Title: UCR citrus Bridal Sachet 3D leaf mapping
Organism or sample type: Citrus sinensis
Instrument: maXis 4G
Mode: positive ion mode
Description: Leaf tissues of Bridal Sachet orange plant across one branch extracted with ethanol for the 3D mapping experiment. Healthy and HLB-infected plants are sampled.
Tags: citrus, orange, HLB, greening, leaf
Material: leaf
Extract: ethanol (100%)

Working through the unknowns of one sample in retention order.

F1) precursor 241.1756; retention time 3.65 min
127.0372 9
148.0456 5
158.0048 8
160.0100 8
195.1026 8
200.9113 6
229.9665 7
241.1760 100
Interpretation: The ion is C12H26NaO3+. Another ion of the same compound would help confirm this.

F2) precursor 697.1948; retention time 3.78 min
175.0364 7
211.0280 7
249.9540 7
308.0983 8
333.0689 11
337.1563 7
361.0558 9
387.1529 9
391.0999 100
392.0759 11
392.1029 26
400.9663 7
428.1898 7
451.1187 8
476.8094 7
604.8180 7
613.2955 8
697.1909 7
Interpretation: [M+H]+ of C31H36O18; a weak lead is COc1cc(-c2oc3c(OC)c(O)c(OC)c(OC)c3c(=O)c2OC2OC(COC(=O)CC(C)(O)CC(=O)O)C(O)C(O)C2O)ccc1O or something close to it. A better scan would help confirm this.
Chance of each structure for C31H36O18 [M+H]+: COc1cc(-c2oc3c(OC)c(O)c(OC)c(OC)c3c(=O)c2OC2OC(COC(=O)CC(C)(O)CC(=O)O)C(O)C(O)C2O)ccc1O 0.39 | not listed 0.61

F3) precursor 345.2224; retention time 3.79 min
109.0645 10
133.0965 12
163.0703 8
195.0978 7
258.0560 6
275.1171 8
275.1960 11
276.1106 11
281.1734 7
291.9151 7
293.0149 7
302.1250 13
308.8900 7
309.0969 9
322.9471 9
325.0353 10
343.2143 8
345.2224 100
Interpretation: Best ion formula, uncertain: C16H34NaO6+. Another ion of the same compound would help confirm this.

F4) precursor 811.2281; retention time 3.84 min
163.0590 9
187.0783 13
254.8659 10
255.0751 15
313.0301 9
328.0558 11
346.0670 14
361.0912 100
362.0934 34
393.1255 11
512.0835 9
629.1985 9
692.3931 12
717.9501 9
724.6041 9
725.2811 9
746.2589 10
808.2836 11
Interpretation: Best ion formula, uncertain: C36H43O21+. A better scan would help confirm this.

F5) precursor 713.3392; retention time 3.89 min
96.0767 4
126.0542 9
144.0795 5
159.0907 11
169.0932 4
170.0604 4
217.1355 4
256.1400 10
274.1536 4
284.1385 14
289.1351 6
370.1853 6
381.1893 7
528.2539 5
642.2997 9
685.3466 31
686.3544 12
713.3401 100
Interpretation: Losses from the precursor: CO to 685.3466. Likely formula C37H44N8O7 ([M+H]+, ion C37H45N8O7+). Likely class: Carboxylic acids and derivatives. A better scan would help confirm this.
Chance of each structure for C37H44N8O7 [M+H]+: CC1NC(=O)CNC(=O)CNC(=O)C(Cc2ccccc2)NC(=O)C(Cc2c[nH]c3ccccc23)NC(=O)C2CCCN2C(=O)C2CCCN2C1=O (in silico) 0.19 | not listed 0.81

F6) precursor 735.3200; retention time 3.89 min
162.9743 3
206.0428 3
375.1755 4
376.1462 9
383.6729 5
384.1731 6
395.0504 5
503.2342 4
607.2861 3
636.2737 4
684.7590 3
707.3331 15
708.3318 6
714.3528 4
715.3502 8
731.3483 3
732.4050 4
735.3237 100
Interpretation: Best ion formula, uncertain: C37H44N8NaO7+. A better scan would help confirm this.

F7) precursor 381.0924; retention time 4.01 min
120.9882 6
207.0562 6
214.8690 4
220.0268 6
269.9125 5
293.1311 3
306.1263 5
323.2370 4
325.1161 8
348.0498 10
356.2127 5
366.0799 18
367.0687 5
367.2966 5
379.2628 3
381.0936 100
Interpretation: The ion is C19H18NaO7+. A better scan would help confirm this.

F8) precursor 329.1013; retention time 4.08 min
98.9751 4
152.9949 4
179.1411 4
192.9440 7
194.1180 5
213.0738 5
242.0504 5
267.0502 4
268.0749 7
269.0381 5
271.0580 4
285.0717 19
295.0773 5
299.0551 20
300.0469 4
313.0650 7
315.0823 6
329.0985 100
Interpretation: Main product ions: 315.0823 C17H15O6+, 299.0551 C16H11O6+, 271.0580 C15H11O5+, 213.0738 C10H13O5+. Likely formula C18H16O6 ([M+H]+, ion C18H17O6+).

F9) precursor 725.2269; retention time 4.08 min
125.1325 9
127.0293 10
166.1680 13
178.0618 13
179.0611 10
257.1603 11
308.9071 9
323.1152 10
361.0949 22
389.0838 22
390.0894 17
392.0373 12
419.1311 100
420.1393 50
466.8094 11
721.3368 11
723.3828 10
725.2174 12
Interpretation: Best ion formula, uncertain: C33H41O18+.
Chance of each structure for C33H40O18 [M+H]+: Natsudaidain 3-(4-O-3-hydroxy-3-methylglutaroylglucoside), COc1ccc(-c2oc3c(OC)c(OC)c(OC)c(OC)c3c(=O)c2OC2OC(CO)C(OC(=O)CC(C)(O)CC(=O)O)C(O)C2O)cc1OC 0.10 | COc1ccc(-c2oc3c(OC)c(OC)c(OC)c(OC)c3c(=O)c2OC2OC(COC(=O)CC(C)(O)CC(=O)O)C(O)C(O)C2O)cc1OC 0.05 | not listed 0.85

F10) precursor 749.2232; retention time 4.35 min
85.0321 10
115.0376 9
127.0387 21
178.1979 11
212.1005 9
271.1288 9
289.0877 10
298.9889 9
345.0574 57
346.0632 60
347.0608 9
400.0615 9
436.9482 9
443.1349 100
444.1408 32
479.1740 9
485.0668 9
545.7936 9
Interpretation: Best ion formula, uncertain: C33H42NaO18+. A better scan would help confirm this.

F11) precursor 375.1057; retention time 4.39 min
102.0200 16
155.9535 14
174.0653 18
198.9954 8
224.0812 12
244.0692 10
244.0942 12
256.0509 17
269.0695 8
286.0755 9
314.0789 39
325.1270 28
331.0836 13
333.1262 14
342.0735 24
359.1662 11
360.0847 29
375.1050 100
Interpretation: Likely formula C19H18O8 ([M+H]+, ion C19H19O8+).

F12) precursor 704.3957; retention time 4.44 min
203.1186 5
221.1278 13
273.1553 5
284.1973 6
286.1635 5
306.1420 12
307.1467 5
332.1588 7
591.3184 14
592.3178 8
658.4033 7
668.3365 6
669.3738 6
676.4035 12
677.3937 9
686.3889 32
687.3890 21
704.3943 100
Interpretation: Losses from the precursor: CO to 676.4035. Likely formula C34H53N7O9 ([M+H]+, ion C34H54N7O9+). A better scan would help confirm this.

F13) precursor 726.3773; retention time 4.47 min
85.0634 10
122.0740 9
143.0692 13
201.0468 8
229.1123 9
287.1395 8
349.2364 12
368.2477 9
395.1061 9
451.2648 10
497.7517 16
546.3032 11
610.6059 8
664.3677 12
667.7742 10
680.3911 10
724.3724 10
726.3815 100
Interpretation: Likely formula C34H53N7O9 ([M+Na]+, ion C34H53N7NaO9+). A better scan would help confirm this.

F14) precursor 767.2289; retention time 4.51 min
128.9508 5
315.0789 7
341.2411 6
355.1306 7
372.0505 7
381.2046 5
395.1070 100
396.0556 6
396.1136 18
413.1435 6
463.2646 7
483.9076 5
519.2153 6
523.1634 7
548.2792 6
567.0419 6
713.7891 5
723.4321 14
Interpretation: The ion is C40H40NaO14+. A better scan would help confirm this.

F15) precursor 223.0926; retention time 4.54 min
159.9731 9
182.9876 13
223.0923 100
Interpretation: The ion is C10H16NaO4+. Another ion of the same compound would help confirm this.

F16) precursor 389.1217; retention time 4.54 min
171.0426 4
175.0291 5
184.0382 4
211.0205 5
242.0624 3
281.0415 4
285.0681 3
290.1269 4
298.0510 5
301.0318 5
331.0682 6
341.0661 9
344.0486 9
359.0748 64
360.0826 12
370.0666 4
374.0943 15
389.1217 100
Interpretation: Fragment formulas: 359.0748 C18H15O8+, 341.0661 C18H13O7+, 301.0318 C15H9O7+, 171.0426 C11H7O2+. Likely formula C20H20O8 ([M+H]+, ion C20H21O8+).

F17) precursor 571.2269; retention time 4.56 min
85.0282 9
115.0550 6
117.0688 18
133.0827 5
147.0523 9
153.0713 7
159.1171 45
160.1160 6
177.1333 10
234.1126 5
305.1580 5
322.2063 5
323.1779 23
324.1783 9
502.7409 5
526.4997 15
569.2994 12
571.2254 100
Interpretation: Low-mass fragments fit 159.1171 C12H15+, 85.0282 C4H5O2+.

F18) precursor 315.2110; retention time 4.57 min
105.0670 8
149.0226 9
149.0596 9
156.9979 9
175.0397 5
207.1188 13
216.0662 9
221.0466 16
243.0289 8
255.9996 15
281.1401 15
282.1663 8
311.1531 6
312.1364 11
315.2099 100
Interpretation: The ion is C15H32NaO5+. Another ion of the same compound would help confirm this.

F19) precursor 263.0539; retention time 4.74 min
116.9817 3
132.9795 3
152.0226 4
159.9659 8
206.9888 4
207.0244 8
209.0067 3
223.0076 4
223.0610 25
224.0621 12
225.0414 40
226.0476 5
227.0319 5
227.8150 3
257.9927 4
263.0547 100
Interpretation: Reads as siloxane background ion. A better scan would help confirm this.

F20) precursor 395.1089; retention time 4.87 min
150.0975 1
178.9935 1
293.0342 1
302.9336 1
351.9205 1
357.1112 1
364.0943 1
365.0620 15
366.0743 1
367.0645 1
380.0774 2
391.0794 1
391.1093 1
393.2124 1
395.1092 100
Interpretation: Main product ions: 365.0620 C18H14NaO7+, 178.9935 C6H4NaO5+. Best ion formula, uncertain: C20H20NaO7+. Likely class: Flavonoids.

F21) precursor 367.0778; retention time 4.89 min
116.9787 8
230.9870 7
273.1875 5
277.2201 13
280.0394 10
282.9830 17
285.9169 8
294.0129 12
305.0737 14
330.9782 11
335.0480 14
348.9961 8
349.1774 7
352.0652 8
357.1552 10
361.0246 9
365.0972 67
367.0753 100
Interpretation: Best ion formula, uncertain: C18H16NaO7+. Another ion of the same compound would help confirm this.

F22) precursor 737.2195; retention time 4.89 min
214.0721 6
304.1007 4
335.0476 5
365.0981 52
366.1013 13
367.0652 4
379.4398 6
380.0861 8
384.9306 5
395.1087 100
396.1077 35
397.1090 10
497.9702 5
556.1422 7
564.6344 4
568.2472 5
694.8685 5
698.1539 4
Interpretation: Best ion formula, uncertain: C32H42NaO18+. A better scan would help confirm this.

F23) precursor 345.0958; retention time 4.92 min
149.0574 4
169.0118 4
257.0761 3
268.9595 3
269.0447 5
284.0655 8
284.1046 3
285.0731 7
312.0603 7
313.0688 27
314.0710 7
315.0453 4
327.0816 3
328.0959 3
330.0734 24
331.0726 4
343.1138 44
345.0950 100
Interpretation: Losses from the precursor: CH4O to 313.0688, C2H4O2 to 285.0731. Fragments: 313.0688 C17H13O6+, 285.0731 C16H13O5+, 269.0447 C15H9O5+, 169.0118 C7H5O5+. The ion is C18H17O7+. Likely class: Flavonoids.

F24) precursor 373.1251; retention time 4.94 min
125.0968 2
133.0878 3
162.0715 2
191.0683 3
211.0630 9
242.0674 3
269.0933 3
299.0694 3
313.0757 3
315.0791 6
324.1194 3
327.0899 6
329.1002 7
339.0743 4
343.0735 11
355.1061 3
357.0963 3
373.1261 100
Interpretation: The ion is C20H21O7+. A better scan would help confirm this.

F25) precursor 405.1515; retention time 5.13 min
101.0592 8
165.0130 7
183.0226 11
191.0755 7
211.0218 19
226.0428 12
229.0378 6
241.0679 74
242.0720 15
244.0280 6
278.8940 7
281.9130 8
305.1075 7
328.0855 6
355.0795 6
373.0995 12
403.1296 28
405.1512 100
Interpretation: Likely formula C21H24O8 ([M+H]+, ion C21H25O8+). A better scan would help confirm this.
Chance of each structure for C21H24O8 [M+H]+: Citromitin, COc1ccc(C2CC(=O)c3c(OC)c(OC)c(OC)c(OC)c3O2)cc1OC 0.37 | COc1c(C)cc(C2CC(=O)c3c(OC)c(OC)c(OC)c(OC)c3O2)cc1O 0.05 | COc1ccc(C=CC(=O)c2c(O)c(OC)c(OC)c(OC)c2OC)cc1OC 0.05 | not listed 0.53
